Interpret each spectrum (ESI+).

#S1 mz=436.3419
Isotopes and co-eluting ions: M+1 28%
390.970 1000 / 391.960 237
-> Ion formula probably C26H46NO4+. Some main peaks are unassigned, so the spectrum may be mixed. Elutes at 740 s. CE 35.

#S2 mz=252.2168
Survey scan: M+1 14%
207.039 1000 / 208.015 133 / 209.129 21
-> Likely siloxane background ion. This scan alone may not settle the call. Estimated probability 0.93. Elutes at 661 s. CE 35.

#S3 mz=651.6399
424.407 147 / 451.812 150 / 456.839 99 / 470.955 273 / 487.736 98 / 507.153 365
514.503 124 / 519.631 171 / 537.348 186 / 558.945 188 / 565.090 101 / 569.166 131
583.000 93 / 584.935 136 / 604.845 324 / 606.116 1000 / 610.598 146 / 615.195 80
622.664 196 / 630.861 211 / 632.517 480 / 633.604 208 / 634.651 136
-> Likely inorganic or metal-containing ion. Estimated probability 0.65. Elutes at 907 s. CE 35.

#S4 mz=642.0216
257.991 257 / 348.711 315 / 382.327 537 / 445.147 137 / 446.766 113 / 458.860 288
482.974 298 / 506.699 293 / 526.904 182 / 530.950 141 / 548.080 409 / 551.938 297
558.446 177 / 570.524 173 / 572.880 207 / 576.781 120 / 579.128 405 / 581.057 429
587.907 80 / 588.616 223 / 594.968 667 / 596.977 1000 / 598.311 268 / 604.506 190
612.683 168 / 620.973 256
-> Likely inorganic or metal-containing ion. Estimated probability 0.65. Elutes at 2365 s. CE 35.

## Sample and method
MS platform: LTQ-FT (Thermo Fisher Scientific)
Sample: blank or medium control
Study: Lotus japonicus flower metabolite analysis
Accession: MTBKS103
